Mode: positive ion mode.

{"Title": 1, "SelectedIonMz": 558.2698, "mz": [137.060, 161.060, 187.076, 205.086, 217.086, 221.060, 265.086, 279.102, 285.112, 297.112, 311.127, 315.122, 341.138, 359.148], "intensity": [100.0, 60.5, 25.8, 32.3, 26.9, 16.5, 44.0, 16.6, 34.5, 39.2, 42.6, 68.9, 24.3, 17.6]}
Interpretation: Ion formula probably C30H40NO9+. Energy setting: 27.5.
Peaks: 137.060 = C8H9O2+; 161.060 = C10H9O2+; 187.076 = C12H11O2+; 205.086 = C12H13O3+; 217.086 = C13H13O3+; 221.060 = C15H9O2+; 265.086 = C17H13O3+; 279.102 = C18H15O3+; 285.112 = C17H17O4+; 297.112 = C18H17O4+; 315.122 = C18H19O5+; 341.138 = C20H21O5+
Structure candidates for C30H36O9 [M+NH4]+, most likely first: COc1cc(CC(CO)C(CO)Cc2cc(OC)c3c(c2)C(CO)C(c2ccc(O)c(OC)c2)O3)ccc1O (0.16); COc1cc(CC(CO)Oc2ccc(C3Oc4c(OC)cc(CCCO)cc4C3CO)cc2OC)ccc1O (0.09); not listed (0.75)

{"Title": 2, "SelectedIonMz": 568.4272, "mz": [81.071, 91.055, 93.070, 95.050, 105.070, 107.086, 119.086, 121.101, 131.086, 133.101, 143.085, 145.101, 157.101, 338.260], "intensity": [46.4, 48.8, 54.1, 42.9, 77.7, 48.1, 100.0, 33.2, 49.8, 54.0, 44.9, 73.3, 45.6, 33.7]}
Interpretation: Fragments with one fitting formula: 157.101 C12H13+, 145.101 C11H13+, 143.085 C11H11+, 133.101 C10H13+, 131.086 C10H11+, 121.101 C9H13+, 119.086 C9H11+, 107.086 C8H11+, 105.070 C8H9+, 95.050 C6H7O+, 93.070 C7H9+, 91.055 C7H7+, 81.071 C6H9+. Commonly read as 91.055 (benzyl or tropylium), though other structures fit. Formula candidates: C36H59NO2P+ 0.08. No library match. Energy setting: 27.5.

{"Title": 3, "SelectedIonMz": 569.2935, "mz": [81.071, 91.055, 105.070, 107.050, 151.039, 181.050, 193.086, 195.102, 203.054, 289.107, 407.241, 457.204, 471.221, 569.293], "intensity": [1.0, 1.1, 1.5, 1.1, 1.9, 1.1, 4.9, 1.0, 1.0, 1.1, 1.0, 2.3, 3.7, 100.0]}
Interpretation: Ion formula probably C27H46NaO11+. This spectrum alone may not be enough to confirm it. Energy setting: 27.5.
Peaks: 81.071 = C6H9+; 91.055 = C7H7+; 105.070 = C8H9+; 107.050 = C7H7O+; 151.039 = C8H7O3+; 181.050 = C9H9O4+; 193.086 = C11H13O3+; 195.102 = C11H15O3+; 203.054 = C6H12NaO6+; 289.107 = C16H17O5+; 407.241 = C21H36NaO6+ loss of C6H10O5; 457.204 = C20H34NaO10+ loss of C7H12O; 471.221 = C21H36NaO10+ loss of C6H10O; 569.293 = C27H46NaO11+ (precursor)

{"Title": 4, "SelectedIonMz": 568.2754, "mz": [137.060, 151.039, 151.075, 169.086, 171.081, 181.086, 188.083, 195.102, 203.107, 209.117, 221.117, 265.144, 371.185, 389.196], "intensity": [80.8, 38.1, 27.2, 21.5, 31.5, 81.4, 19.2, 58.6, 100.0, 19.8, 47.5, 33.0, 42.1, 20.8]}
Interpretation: Likely formula C28H38O11 ([M+NH4]+, ion C28H42NO11+). Energy setting: 27.5.
Peaks: 137.060 = C8H9O2+; 151.039 = C8H7O3+; 151.075 = C9H11O2+; 169.086 = C9H13O3+; 171.081 = C12H11O+; 181.086 = C10H13O3+; 188.083 = C12H12O2+•; 195.102 = C11H15O3+; 203.107 = C13H15O2+; 209.117 = C12H17O3+; 221.117 = C13H17O3+; 265.144 = C15H21O4+; 371.185 = C22H27O5+ loss of C6H15NO6; 389.196 = C22H29O6+ loss of C6H13NO5

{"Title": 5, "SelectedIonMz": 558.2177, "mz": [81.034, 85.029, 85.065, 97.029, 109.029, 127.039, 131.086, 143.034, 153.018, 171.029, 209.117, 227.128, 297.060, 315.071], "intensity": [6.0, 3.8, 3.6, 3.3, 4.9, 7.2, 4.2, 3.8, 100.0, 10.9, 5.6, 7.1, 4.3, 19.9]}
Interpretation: [M+NH4]+ of C25H32O13; a weak lead is CC(C=CCC1C(=O)CCC1CC(=O)O)OC1OC(COC(=O)c2cc(O)c(O)c(O)c2)C(O)C(O)C1O or something close to it. Energy setting: 27.5.
Peaks: 81.034 = C5H5O+; 109.029 = C6H5O2+; 127.039 = C6H7O3+; 131.086 = C10H11+; 153.018 = C7H5O4+; 171.029 = C7H7O5+; 209.117 = C12H17O3+; 227.128 = C12H19O4+; 297.060 = C13H13O8+; 315.071 = C13H15O9+
Structure candidates for C25H32O13 [M+NH4]+, most likely first: O=C(O)CC1CCC(=O)C1CC=CCCOC1OC(COC(=O)c2cc(O)c(O)c(O)c2)C(O)C(O)C1O (0.16); CC(C=CCC1C(=O)CCC1CC(=O)O)OC1OC(COC(=O)c2cc(O)c(O)c(O)c2)C(O)C(O)C1O (0.04); not listed (0.80)

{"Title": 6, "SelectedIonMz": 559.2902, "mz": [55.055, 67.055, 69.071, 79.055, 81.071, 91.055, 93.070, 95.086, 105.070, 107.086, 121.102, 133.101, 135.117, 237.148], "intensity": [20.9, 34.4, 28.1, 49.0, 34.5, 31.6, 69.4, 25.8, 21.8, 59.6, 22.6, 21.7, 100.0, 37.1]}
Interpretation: Ion formula probably C31H43O9+. Energy setting: 27.5.
Peaks: 55.055 = C4H7+; 67.055 = C5H7+; 69.071 = C5H9+; 79.055 = C6H7+; 81.071 = C6H9+; 91.055 = C7H7+; 93.070 = C7H9+; 95.086 = C7H11+; 105.070 = C8H9+; 107.086 = C8H11+; 121.102 = C9H13+; 133.101 = C10H13+; 135.117 = C10H15+; 237.148 = C14H21O3+

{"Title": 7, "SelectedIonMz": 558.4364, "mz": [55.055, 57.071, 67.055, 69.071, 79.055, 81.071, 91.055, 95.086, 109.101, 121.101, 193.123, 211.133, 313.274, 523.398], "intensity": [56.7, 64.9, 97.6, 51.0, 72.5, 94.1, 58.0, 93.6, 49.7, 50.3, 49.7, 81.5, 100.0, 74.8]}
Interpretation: Ion formula probably C31H60NO7+. Energy setting: 27.5.
Peaks: 55.055 = C4H7+; 57.071 = C4H9+; 67.055 = C5H7+; 69.071 = C5H9+; 79.055 = C6H7+; 81.071 = C6H9+; 91.055 = C7H7+; 95.086 = C7H11+; 109.101 = C8H13+; 121.101 = C9H13+; 193.123 = C12H17O2+; 211.133 = C12H19O3+; 313.274 = C19H37O3+

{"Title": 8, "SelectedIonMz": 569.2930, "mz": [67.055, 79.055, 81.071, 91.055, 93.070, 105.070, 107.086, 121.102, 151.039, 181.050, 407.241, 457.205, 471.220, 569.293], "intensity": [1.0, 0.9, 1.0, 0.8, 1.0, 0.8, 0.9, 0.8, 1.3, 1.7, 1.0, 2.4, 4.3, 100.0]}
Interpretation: Mass differences fit C6H10O5 to 407.241. Fragments with one fitting formula: 121.102 C9H13+, 107.086 C8H11+, 105.070 C8H9+, 93.070 C7H9+, 91.055 C7H7+, 81.071 C6H9+, 79.055 C6H7+. Commonly read as 91.055 (benzyl or tropylium), though other structures fit. No confident formula. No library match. Energy setting: 27.5.

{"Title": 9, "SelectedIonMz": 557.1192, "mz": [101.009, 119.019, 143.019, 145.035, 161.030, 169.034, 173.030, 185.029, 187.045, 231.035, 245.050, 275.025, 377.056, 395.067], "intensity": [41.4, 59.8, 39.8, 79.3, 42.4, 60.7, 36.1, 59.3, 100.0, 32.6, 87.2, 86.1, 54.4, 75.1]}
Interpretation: Mass differences fit C6H10O5 to 395.067, C6H12O6 to 377.056. No confident formula. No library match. Energy setting: 27.5.

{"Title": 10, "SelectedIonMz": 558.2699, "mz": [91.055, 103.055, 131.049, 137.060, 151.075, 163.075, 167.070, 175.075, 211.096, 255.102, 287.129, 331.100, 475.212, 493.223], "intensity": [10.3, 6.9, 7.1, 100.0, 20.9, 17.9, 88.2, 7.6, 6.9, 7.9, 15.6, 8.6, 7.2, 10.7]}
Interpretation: Likely formula C30H36O9 ([M+NH4]+, ion C30H40NO9+). Energy setting: 27.5.
Peaks: 91.055 = C7H7+; 103.055 = C8H7+; 131.049 = C9H7O+; 137.060 = C8H9O2+; 151.075 = C9H11O2+; 163.075 = C10H11O2+; 167.070 = C9H11O3+; 175.075 = C11H11O2+; 211.096 = C11H15O4+; 255.102 = C16H15O3+; 287.129 = C17H19O4+; 475.212 = C29H31O6+ loss of CH9NO3; 493.223 = C29H33O7+ loss of CH7NO2
Structure candidates for C30H36O9 [M+NH4]+, most likely first: COc1cc(CC(CO)C(CO)Cc2cc(OC)c3c(c2)C(CO)C(c2ccc(O)c(OC)c2)O3)ccc1O (0.10); not listed (0.90)

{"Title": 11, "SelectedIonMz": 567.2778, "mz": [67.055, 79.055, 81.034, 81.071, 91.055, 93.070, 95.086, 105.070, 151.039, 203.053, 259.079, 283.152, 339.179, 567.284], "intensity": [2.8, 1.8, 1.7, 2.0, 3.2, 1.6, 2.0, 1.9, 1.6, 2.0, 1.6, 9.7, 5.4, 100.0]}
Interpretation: Fragments with one fitting formula: 105.070 C8H9+, 95.086 C7H11+, 93.070 C7H9+, 91.055 C7H7+, 81.071 C6H9+, 81.034 C5H5O+, 79.055 C6H7+. Commonly read as 91.055 (benzyl or tropylium), though other structures fit. Formula candidates: C27H44NaO11+ 0.29. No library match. Energy setting: 27.5.

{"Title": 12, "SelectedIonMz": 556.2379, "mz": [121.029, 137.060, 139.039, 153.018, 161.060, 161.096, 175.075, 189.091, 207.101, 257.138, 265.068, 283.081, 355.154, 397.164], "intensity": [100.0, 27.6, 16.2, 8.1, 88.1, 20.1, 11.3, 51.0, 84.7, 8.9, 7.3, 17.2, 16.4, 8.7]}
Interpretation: Formula candidates: C26H38NO12+ 0.56. The first would be C26H34O12 as [M+NH4]+. If C26H38NO12+: main product ions: 397.164 C23H25O6+, 283.081 C13H15O7+, 257.138 C13H21O5+, 207.101 C12H15O3+, 189.091 C12H13O2+, 175.075 C11H11O2+, 161.096 C11H13O+, 161.060 C10H9O2+, 153.018 C7H5O4+, 139.039 C7H7O3+, 137.060 C8H9O2+, 121.029 C7H5O2+. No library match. Energy setting: 27.5.

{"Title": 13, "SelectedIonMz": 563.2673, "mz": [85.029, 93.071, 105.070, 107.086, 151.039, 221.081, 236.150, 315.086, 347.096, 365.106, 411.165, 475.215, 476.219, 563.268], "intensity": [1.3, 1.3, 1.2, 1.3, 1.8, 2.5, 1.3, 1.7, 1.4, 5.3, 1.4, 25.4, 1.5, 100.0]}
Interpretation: Fragments with one fitting formula: 107.086 C8H11+, 85.029 C4H5O2+. No confident formula. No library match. Energy setting: 27.5.

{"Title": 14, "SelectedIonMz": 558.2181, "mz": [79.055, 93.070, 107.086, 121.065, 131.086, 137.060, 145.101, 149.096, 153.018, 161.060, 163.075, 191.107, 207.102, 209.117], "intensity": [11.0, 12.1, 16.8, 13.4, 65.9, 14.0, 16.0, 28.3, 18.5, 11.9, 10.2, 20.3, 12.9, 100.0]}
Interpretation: [M+NH4]+ of C25H32O13; a weak lead is CC(C=CCC1C(=O)CCC1CC(=O)O)OC1OC(COC(=O)c2cc(O)c(O)c(O)c2)C(O)C(O)C1O or something close to it. Energy setting: 27.5.
Peaks: 79.055 = C6H7+; 93.070 = C7H9+; 107.086 = C8H11+; 121.065 = C8H9O+; 131.086 = C10H11+; 137.060 = C8H9O2+; 145.101 = C11H13+; 149.096 = C10H13O+; 153.018 = C7H5O4+; 161.060 = C10H9O2+; 163.075 = C10H11O2+; 191.107 = C12H15O2+; 207.102 = C12H15O3+; 209.117 = C12H17O3+
Structure candidates for C25H32O13 [M+NH4]+, most likely first: CC(C=CCC1C(=O)CCC1CC(=O)O)OC1OC(COC(=O)c2cc(O)c(O)c(O)c2)C(O)C(O)C1O (0.06); O=C(O)CC1CCC(=O)C1CC=CCCOC1OC(COC(=O)c2cc(O)c(O)c(O)c2)C(O)C(O)C1O (0.06); not listed (0.88)

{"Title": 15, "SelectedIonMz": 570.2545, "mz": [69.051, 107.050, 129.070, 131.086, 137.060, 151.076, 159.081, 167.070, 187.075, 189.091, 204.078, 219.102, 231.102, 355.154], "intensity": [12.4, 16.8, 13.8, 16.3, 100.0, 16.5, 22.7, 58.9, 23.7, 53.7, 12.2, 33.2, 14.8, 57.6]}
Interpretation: [M+NH4]+ of C27H36O12; a weak lead is COc1cc(CC2COC(c3cc(OC)c(OC4OC(CO)C(O)C(O)C4O)c(OC)c3)C2CO)ccc1O or something close to it. Likely class: Lignan glycosides. Energy setting: 27.5.
Peaks: 107.050 = C7H7O+; 129.070 = C10H9+; 131.086 = C10H11+; 137.060 = C8H9O2+; 151.076 = C9H11O2+; 159.081 = C11H11O+; 167.070 = C9H11O3+; 187.075 = C12H11O2+; 189.091 = C12H13O2+; 204.078 = C12H12O3+•; 219.102 = C13H15O3+; 231.102 = C14H15O3+

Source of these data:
Species named by the depositors: Callistemon rigidus
Mass spectrometer: Q Exactive
Project: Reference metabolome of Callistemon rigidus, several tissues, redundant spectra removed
